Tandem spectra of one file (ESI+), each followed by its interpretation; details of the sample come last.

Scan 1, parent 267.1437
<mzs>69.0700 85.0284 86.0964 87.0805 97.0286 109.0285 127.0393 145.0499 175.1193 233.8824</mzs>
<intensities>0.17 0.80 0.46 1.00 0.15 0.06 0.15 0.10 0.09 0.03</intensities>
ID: Losses from the precursor: C6H12O6 to 87.0805. Small ions: 87.0805 C5H11O+, 86.0964 C5H12N+, 69.0700 C5H9+. Retention time: 164 s.

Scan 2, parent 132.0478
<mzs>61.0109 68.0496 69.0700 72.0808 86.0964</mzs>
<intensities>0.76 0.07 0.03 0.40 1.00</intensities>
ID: Ion formula probably C5H10NOS+. Estimated probability 0.51. Retention time: 95 s.
Chance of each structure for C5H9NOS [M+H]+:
- 3-cyanopropyl-methyl-oxidosulfanium, C[S+]([O-])CCCC#N: 0.23
- not listed: 0.77
Assigned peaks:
- 61.0109 C2H5S+ (loss of C3H5NO)
- 68.0496 C4H6N+ (loss of CH4OS)
- 72.0808 C4H10N+ (loss of COS)

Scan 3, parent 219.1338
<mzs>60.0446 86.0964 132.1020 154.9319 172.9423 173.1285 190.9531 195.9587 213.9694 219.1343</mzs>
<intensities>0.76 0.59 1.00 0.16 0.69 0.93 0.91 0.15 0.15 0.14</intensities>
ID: [M+H]+ of C9H18N2O4; a weak lead is Serylleucine, CC(C)CC(NC(=O)C(N)CO)C(=O)O or something close to it. Estimated probability 0.61. Retention time: 126 s.
Chance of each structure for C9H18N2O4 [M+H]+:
- Serylleucine, CC(C)CC(NC(=O)C(N)CO)C(=O)O: 0.61
- Ser-Ile, CCC(C)C(NC(=O)C(N)CO)C(=O)O: 0.05
- not listed: 0.34
Assigned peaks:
- 60.0446 C2H6NO+
- 86.0964 C5H12N+
- 132.1020 C6H14NO2+ (loss of C3H5NO2)
- 173.1285 C8H17N2O2+ (loss of CH2O2)
- 219.1343 C9H19N2O4+ (precursor)

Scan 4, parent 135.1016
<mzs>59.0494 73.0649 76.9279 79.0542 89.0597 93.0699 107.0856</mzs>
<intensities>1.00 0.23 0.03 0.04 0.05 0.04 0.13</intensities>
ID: Likely Diglyme, COCCOCCOC (C6H14O3, [M+H]+). Estimated probability 0.71. Retention time: 161 s.
Chance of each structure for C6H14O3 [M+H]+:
- Diglyme, COCCOCCOC: 0.71
- not listed: 0.29
Assigned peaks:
- 59.0494 C3H7O+ (loss of C3H8O2)
- 73.0649 C4H9O+ (loss of C2H6O2)
- 89.0597 C4H9O2+ (loss of C2H6O)

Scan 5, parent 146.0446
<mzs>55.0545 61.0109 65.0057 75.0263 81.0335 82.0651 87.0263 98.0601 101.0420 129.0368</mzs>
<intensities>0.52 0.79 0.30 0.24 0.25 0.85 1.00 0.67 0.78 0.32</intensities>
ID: Small ions: 98.0601 C5H8NO+, 81.0335 C5H5O+. Retention time: 118 s.

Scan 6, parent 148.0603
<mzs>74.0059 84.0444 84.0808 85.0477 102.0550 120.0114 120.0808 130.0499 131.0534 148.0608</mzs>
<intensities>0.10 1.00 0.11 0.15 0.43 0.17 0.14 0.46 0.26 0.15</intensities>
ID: Likely glutamic acid, NC(CCC(=O)O)C(=O)O (C5H9NO4, [M+H]+). Estimated probability 0.89. Retention time: 73 s.
Chance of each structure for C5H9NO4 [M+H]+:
- glutamic acid, NC(CCC(=O)O)C(=O)O: 0.89
- not listed: 0.11
Assigned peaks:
- 84.0444 C4H6NO+ (loss of CH2O2 + H2O)
- 102.0550 C4H8NO2+ (loss of CH2O2)
- 130.0499 C5H8NO3+ (loss of H2O)
- 148.0608 C5H10NO4+ (precursor)

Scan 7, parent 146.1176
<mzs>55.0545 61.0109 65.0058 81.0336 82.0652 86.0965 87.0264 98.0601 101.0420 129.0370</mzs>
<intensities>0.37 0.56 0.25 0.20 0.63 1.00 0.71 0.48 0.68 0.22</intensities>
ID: Composition C7H16NO2+; not identified further. Retention time: 171 s.

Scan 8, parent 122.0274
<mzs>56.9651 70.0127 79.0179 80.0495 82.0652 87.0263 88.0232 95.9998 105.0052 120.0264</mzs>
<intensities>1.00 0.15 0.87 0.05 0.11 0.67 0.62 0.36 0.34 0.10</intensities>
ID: Not annotated. Retention time: 117 s.

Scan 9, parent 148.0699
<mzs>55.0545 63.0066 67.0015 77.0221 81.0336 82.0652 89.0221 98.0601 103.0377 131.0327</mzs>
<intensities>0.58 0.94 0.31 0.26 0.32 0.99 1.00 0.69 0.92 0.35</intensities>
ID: No annotation. Retention time: 120 s.

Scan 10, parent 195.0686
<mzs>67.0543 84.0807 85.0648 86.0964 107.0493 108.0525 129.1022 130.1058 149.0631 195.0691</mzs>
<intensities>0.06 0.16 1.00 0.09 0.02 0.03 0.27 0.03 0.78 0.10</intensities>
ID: Losses from the precursor: CH2O2 to 149.0631. Small ions: 85.0648 C5H9O+, 67.0543 C5H7+. Retention time: 90 s.

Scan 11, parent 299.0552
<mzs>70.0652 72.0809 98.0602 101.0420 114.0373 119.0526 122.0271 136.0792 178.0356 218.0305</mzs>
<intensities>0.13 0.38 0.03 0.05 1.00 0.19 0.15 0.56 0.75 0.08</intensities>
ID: [M+H]+ of C9H18N2O3S3; best candidate, uncertain: Sulforaphane-cysteine, C[S+]([O-])CCCCNC(=S)SCC(N)C(=O)O. Estimated probability 0.53. Retention time: 151 s.
Chance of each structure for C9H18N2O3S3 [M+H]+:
- Sulforaphane-cysteine, C[S+]([O-])CCCCNC(=S)SCC(N)C(=O)O: 0.53
- not listed: 0.47
Assigned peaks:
- 70.0652 C4H8N+
- 72.0809 C4H10N+
- 101.0420 C5H9S+
- 114.0373 C5H8NS+
- 119.0526 C5H11OS+
- 122.0271 C3H8NO2S+
- 136.0792 C5H14NOS+
- 178.0356 C6H12NOS2+
- 218.0305 C8H12NO2S2+ (loss of CH7NOS)

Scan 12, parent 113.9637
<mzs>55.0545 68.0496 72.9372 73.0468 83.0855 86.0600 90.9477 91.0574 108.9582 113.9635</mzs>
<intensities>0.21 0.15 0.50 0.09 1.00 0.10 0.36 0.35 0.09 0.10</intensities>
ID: Reads as iron adduct ion (FeC2H4NO+). A better scan would help confirm this. Estimated probability 0.95. Retention time: 125 s.

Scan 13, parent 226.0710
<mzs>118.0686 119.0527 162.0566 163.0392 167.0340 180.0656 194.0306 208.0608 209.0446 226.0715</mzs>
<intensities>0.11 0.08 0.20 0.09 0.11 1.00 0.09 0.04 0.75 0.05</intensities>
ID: [M+H]+ of C10H11NO5; best candidate, uncertain: 3-carboxytyrosine, NC(Cc1ccc(O)c(C(=O)O)c1)C(=O)O. Likely class: Carboxylic acids and derivatives. Estimated probability 0.55. Retention time: 139 s.
Chance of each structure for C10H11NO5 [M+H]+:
- 3-carboxytyrosine, NC(Cc1ccc(O)c(C(=O)O)c1)C(=O)O: 0.55
- not listed: 0.45
Assigned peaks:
- 163.0392 C9H7O3+ (loss of CH5NO2)
- 167.0340 C8H7O4+ (loss of C2H5NO)
- 180.0656 C9H10NO3+ (loss of CH2O2)
- 208.0608 C10H10NO4+ (loss of H2O)
- 209.0446 C10H9O5+ (loss of NH3)
- 226.0715 C10H12NO5+ (precursor)

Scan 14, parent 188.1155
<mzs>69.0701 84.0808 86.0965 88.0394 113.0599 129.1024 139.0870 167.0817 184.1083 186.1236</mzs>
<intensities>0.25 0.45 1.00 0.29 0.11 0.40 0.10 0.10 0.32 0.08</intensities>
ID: Small ions: 129.1024 C6H13N2O+, 113.0599 C6H9O2+, 86.0965 C5H12N+, 84.0808 C5H10N+, 69.0701 C5H9+. Retention time: 102 s.

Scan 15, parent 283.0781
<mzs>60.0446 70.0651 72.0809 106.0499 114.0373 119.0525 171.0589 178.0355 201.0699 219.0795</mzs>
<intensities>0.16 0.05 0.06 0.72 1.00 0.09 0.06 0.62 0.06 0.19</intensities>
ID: Small ions: 106.0499 C3H8NO3+, 72.0809 C4H10N+, 60.0446 C2H6NO+. Formula candidates: C9H19N2O4S2+ (score 0.30, explains 94%). Retention time: 179 s.

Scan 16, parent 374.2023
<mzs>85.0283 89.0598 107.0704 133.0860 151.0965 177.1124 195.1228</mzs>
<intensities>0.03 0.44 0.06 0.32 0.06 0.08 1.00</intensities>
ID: [M+NH4]+ of C14H28O10; a weak lead is OCCOCCOCCOCCOC1OC(CO)C(O)C(O)C1O or something close to it. Estimated probability 0.69. Retention time: 148 s.
Chance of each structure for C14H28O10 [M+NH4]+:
- OCCOCCOCCOCCOC1OC(CO)C(O)C(O)C1O: 0.69
- not listed: 0.31
Assigned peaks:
- 89.0598 C4H9O2+
- 107.0704 C4H11O3+
- 133.0860 C6H13O3+
- 151.0965 C6H15O4+
- 177.1124 C8H17O4+
- 195.1228 C8H19O5+

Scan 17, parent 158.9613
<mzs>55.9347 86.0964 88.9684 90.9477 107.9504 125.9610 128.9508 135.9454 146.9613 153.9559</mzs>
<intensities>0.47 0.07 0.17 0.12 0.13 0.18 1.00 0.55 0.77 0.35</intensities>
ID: Reads as inorganic or metal-containing ion. Estimated probability 0.80. Retention time: 80 s.

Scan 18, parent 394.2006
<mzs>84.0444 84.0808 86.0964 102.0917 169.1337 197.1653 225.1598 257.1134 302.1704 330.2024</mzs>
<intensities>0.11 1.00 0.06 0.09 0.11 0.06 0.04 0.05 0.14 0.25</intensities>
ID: Ion formula probably C16H32N3O6S+. Estimated probability 0.51. Retention time: 134 s.
Assigned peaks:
- 84.0444 C4H6NO+
- 84.0808 C5H10N+
- 86.0964 C5H12N+
- 102.0917 C5H12NO+
- 169.1337 C9H17N2O+
- 197.1653 C11H21N2O+
- 225.1598 C12H21N2O2+
- 257.1134 C11H17N2O5+
- 302.1704 C13H24N3O5+ (loss of C3H8OS)
- 330.2024 C15H28N3O5+ (loss of CH4OS)

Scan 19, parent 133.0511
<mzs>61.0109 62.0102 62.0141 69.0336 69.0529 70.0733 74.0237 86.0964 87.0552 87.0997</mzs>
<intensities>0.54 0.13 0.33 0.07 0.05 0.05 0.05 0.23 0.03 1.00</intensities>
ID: Small ions: 69.0336 C4H5O+. Retention time: 82 s.

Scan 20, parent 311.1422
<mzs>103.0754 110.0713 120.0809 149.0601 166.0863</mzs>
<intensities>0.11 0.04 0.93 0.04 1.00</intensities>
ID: Ion formula probably C15H23N2O3S+. Estimated probability 0.53. Retention time: 132 s.
Assigned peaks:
- 103.0754 C5H11O2+
- 120.0809 C8H10N+
- 166.0863 C9H12NO2+

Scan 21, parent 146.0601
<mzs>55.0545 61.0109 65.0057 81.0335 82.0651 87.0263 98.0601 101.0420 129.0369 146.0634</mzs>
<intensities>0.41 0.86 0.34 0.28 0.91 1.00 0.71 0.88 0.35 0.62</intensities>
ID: Small ions: 82.0651 C5H8N+. Retention time: 113 s.

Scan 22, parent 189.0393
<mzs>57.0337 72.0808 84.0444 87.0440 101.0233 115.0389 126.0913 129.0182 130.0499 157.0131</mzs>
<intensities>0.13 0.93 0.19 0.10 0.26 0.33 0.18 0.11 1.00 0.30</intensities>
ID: Composition C7H9O6+; not identified further. Some main peaks are unassigned, so the spectrum may be mixed. Retention time: 73 s.

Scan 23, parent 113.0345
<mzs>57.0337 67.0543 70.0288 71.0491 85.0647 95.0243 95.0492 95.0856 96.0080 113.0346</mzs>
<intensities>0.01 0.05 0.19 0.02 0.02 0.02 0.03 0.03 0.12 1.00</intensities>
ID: Likely Uracil, O=c1cc[nH]c(=O)[nH]1 (C4H4N2O2, [M+H]+). Estimated probability 0.79. Retention time: 76 s.
Chance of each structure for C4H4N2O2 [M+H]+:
- Uracil, O=c1cc[nH]c(=O)[nH]1: 0.79
- not listed: 0.21
Assigned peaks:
- 57.0337 C3H5O+ (loss of CN2O)
- 70.0288 C3H4NO+ (loss of HNCO)
- 95.0243 C4H3N2O+ (loss of H2O)
- 96.0080 C4H2NO2+ (loss of NH3)
- 113.0346 C4H5N2O2+ (precursor)

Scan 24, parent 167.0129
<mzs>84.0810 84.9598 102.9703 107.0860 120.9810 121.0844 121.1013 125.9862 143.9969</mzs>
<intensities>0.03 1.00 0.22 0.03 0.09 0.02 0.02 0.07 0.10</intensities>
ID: Reads as inorganic or metal-containing ion. Estimated probability 0.80. Retention time: 158 s.

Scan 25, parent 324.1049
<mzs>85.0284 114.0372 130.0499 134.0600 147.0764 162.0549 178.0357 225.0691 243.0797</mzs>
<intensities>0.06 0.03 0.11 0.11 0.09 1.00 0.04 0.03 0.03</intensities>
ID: Small ions: 147.0764 C5H11N2O3+, 130.0499 C5H8NO3+, 85.0284 C4H5O2+. Formula candidates: C11H22N3O4S2+ (score 0.43, explains 100%). Retention time: 174 s.

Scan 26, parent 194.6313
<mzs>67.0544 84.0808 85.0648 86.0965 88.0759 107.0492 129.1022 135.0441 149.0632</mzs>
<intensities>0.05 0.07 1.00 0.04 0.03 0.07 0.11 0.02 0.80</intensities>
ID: Not annotated. Retention time: 91 s.

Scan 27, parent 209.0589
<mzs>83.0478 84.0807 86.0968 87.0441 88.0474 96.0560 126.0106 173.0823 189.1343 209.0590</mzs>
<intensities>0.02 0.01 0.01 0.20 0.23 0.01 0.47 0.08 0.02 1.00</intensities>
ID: Losses from the precursor: HCl to 173.0823. Small ions: 173.0823 C9H9N4+, 87.0441 C4H7O2+. Retention time: 178 s.

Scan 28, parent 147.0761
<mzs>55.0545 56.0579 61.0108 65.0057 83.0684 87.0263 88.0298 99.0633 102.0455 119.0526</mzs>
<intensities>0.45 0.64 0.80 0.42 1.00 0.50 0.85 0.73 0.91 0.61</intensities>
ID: Unassigned. Retention time: 123 s.

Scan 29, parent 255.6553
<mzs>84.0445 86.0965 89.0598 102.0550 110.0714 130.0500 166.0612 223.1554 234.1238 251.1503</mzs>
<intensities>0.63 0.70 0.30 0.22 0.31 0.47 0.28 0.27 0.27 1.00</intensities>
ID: Not annotated. Retention time: 186 s.

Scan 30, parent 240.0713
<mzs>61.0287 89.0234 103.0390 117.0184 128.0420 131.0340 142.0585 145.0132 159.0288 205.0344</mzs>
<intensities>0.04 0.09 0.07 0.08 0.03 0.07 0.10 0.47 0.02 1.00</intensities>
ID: Ion formula probably C7H14NO8+. Estimated probability 0.76. Retention time: 82 s.
Assigned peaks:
- 61.0287 C2H5O2+
- 89.0234 C3H5O3+
- 103.0390 C4H7O3+
- 117.0184 C4H5O4+
- 131.0340 C5H7O4+
- 145.0132 C5H5O5+ (loss of C2H9NO3)
- 205.0344 C7H9O7+ (loss of H2O + NH3)

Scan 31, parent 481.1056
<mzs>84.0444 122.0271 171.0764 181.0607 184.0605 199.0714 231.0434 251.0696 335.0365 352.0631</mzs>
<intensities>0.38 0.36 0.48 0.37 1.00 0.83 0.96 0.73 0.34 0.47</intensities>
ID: Ion C16H25N4O9S2+, likely [M+H]+ of C16H24N4O9S2; structure open. Estimated probability 0.72. Retention time: 102 s.
Assigned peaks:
- 84.0444 C4H6NO+
- 122.0271 C3H8NO2S+
- 171.0764 C7H11N2O3+
- 181.0607 C8H9N2O3+
- 184.0605 C8H10NO4+
- 199.0714 C8H11N2O4+
- 335.0365 C11H15N2O6S2+
- 352.0631 C11H18N3O6S2+

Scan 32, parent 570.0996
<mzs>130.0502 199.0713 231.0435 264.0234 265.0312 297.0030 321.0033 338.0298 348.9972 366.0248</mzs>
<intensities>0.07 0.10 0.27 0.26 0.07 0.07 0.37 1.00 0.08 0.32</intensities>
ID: Small ions: 130.0502 C5H8NO3+. Retention time: 185 s.

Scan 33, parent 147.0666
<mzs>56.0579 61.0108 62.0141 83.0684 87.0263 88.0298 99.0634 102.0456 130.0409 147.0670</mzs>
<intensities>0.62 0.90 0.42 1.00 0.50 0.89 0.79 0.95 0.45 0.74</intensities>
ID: Composition C6H12NOS+; not identified further. The selected precursor is its M+1 isotope peak. Retention time: 118 s.

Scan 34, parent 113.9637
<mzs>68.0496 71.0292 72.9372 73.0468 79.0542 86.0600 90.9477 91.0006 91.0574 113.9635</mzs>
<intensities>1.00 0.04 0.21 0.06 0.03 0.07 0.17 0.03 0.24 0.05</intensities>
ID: No annotation. Retention time: 168 s.

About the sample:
Source: Arabidopsis thaliana
Acquired on: Q Exactive
Genotype: tt4-2 mutant
Dataset: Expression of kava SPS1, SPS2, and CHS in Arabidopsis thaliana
